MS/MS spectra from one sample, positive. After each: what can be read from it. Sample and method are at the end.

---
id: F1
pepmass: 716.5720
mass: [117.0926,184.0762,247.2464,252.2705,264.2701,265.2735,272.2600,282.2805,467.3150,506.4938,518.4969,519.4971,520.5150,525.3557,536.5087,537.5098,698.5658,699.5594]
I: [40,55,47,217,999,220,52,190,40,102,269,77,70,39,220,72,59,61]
label: [null,"C12H10NO+",null,null,"C18H34N+",null,"C16H34NO2+","C18H36NO+",null,"C33H64NO2+","C34H64NO2+",null,null,null,null,null,null,null]
Interpretation: C40H78NO9+; most likely C40H77NO9 as [M+H]+. No structure assigned. Likely class: Sphingolipids. This scan alone may not settle the call. Estimated probability 0.85. Elutes at 9.8 min.

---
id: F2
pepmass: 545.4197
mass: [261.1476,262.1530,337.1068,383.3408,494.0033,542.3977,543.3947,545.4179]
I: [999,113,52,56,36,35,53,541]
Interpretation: C32H58NaO5+; most likely C32H58O5 as [M+Na]+. No structure assigned. Estimated probability 0.88. Elutes at 9.9 min.
Candidates for C32H58O5 [M+Na]+, with the chance of each: CCCCCCCCCCCCCCCCCC(=O)OC1CCC(C)C23OC(C)C(CC(O)C12C)C3O (in silico), p=0.04; CCCCCCCCCCCCCCCCCC(=O)OC1CCC(O)C2CC(=O)OC(C)CCCCC12 (in silico), p=0.03; CCCCCCCCCCCCCCCCCOC1OC2OC3(C)CCC4C(C)CCC(C1C)C24OO3 (in silico), p=0.03; other, p=0.90

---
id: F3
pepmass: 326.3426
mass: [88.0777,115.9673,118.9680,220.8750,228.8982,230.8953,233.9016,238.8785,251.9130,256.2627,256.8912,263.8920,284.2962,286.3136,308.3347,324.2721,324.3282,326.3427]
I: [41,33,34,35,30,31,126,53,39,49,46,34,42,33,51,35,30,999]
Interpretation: Precursor loses C3H6 to 284.2962. Elutes at 10.0 min.

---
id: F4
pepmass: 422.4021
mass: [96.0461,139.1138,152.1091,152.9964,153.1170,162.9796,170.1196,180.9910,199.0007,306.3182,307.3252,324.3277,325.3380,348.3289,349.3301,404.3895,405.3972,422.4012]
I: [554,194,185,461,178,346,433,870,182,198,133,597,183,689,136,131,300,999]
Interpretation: No annotation. Elutes at 10.0 min.

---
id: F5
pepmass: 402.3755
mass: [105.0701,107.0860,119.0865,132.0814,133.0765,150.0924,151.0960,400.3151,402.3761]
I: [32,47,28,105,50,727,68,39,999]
label: ["C8H9+","C8H11+",null,"C9H10N+",null,"C9H12NO+",null,null,"C27H48NO+ precursor"]
Interpretation: C27H48NO+; most likely C27H47NO as [M+H]+. No structure assigned. Estimated probability 0.76. Elutes at 10.0 min.
Candidates for C27H47NO [M+H]+, with the chance of each: N-octadecyl-3-phenylpropanamide, CCCCCCCCCCCCCCCCCCNC(=O)CCc1ccccc1, p=0.18; CCCCCCCCCCCCCCCCCCNC(=O)c1ccc(CC)cc1 (in silico), p=0.11; other, p=0.71

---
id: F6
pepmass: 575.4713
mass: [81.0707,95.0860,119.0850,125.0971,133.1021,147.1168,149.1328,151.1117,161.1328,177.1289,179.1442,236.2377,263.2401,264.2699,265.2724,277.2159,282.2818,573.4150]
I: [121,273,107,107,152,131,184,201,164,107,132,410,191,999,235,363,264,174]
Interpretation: Small ions: 161.1328 C12H17+, 149.1328 C11H17+, 147.1168 C11H15+, 133.1021 C10H13+, 125.0971 C8H13O+, 119.0850 C9H11+, 95.0860 C7H11+, 81.0707 C6H9+. Elutes at 10.0 min.

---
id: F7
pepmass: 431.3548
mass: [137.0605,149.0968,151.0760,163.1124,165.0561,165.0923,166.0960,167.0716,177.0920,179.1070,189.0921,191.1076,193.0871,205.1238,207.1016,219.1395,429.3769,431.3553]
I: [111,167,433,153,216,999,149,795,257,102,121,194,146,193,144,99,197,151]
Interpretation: Tentative composition C28H47O3+. This scan alone may not settle the call. Elutes at 10.1 min.

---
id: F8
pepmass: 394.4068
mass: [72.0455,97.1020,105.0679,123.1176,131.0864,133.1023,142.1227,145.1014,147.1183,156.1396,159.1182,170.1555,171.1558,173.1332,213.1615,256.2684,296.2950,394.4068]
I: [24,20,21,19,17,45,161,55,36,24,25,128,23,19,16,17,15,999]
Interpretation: Tentative composition C26H52NO+. This scan alone may not settle the call. Elutes at 10.2 min.

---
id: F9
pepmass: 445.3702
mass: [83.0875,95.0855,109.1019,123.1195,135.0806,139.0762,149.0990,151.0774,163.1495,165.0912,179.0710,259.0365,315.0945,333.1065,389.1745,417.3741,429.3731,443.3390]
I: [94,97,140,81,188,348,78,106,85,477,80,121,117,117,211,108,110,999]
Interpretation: Precursor loses CO to 417.3741. Small ions: 109.1019 C8H13+, 95.0855 C7H11+. Elutes at 10.2 min.

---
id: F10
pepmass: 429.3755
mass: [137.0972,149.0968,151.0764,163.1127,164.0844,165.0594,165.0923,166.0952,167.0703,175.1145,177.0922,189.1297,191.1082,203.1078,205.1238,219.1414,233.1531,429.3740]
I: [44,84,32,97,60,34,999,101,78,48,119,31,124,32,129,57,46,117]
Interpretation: Tentative composition C29H49O2+. This scan alone may not settle the call. Elutes at 10.2 min.

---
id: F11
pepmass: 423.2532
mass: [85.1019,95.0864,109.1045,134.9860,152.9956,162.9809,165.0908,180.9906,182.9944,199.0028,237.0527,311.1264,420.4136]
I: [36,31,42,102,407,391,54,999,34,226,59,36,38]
label: [null,null,null,null,"C3H6O5P+",null,"C10H13O2+","C4H6O6P+",null,null,"C8H14O6P+",null,null]
Interpretation: Tentative composition C20H40O7P+. This scan alone may not settle the call. Estimated probability 0.70. Elutes at 10.4 min.
Candidates for C20H39O7P [M+H]+, with the chance of each: dibutyl 2-dibutoxyphosphorylbutanedioate, CCCCOC(=O)CC(C(=O)OCCCC)P(=O)(OCCCC)OCCCC, p=0.23; (1,4-dioctoxy-1,4-dioxobutan-2-yl)phosphonic acid, CCCCCCCCOC(=O)CC(C(=O)OCCCCCCCC)P(=O)(O)O, p=0.08; other, p=0.69

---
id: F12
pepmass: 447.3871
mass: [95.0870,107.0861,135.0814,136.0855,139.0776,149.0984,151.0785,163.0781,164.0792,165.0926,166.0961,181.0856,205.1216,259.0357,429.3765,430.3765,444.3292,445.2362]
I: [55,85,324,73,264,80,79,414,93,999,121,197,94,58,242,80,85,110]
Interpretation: Precursor loses H2O to 429.3765. Small ions: 135.0814 C9H11O+, 107.0861 C8H11+. Elutes at 10.4 min.

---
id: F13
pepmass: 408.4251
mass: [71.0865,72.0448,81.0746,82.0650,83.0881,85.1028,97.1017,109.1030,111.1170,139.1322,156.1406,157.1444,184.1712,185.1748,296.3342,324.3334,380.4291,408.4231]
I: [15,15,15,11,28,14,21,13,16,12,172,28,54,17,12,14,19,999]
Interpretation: Precursor loses CO to 380.4291. Small ions: 111.1170 C8H15+, 97.1017 C7H13+, 82.0650 C5H8N+, 72.0448 C3H6NO+, 71.0865 C5H11+. Elutes at 10.5 min.

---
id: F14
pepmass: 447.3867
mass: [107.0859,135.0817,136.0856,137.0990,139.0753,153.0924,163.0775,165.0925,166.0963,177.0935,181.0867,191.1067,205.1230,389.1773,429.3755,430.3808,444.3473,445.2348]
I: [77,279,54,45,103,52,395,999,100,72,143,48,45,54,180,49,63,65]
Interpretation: Precursor loses H2O to 429.3755. Small ions: 107.0859 C8H11+. Elutes at 10.5 min.

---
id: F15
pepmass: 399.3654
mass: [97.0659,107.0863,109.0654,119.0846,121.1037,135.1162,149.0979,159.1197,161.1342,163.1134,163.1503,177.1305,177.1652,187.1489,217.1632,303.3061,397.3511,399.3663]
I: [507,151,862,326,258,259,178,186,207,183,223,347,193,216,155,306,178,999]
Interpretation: Small ions: 135.1162 C10H15+, 109.0654 C7H9O+, 107.0863 C8H11+, 97.0659 C6H9O+. Elutes at 10.5 min.

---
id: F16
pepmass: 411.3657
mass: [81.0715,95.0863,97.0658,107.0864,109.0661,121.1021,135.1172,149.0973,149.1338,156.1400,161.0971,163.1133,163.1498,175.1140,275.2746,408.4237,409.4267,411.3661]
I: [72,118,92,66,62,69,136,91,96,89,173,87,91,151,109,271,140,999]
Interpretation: Small ions: 135.1172 C10H15+, 121.1021 C9H13+, 107.0864 C8H11+, 97.0658 C6H9O+, 95.0863 C7H11+. Elutes at 10.5 min.

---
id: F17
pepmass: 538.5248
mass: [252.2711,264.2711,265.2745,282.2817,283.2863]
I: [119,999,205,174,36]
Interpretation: Likely inorganic or metal-containing ion. This scan alone may not settle the call. Estimated probability 0.75. Elutes at 10.8 min.

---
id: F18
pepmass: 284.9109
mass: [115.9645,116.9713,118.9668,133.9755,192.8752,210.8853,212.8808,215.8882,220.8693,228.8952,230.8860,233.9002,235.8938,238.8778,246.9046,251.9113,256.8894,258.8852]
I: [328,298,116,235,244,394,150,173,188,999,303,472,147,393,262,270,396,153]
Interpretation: Likely inorganic or metal-containing ion. Estimated probability 0.80. Elutes at 11.9 min.

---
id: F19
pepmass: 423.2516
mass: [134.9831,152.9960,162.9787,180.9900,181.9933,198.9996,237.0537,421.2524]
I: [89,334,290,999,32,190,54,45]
label: [null,null,"C4H4O5P+","C4H6O6P+",null,"C4H8O7P+","C8H14O6P+",null]
Interpretation: Tentatively dibutyl 2-dibutoxyphosphorylbutanedioate, CCCCOC(=O)CC(C(=O)OCCCC)P(=O)(OCCCC)OCCCC (C20H39O7P, [M+H]+). This scan alone may not settle the call. Estimated probability 0.55. Elutes at 12.1 min.
Candidates for C20H39O7P [M+H]+, with the chance of each: dibutyl 2-dibutoxyphosphorylbutanedioate, CCCCOC(=O)CC(C(=O)OCCCC)P(=O)(OCCCC)OCCCC, p=0.55; other, p=0.45

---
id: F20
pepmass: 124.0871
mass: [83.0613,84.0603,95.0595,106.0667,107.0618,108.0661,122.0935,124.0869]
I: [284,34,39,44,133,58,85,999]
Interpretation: The ion is C6H10N3+. Elutes at 12.2 min.

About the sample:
Sample origin: Homo sapiens
Instrument: maXis
Preparation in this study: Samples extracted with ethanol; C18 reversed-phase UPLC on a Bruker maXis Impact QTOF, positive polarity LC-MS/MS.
Material: feces
Method: C18 RP-UPLC maXis Impact positive mode
Clinical group: healthy late preterm infant
Keywords: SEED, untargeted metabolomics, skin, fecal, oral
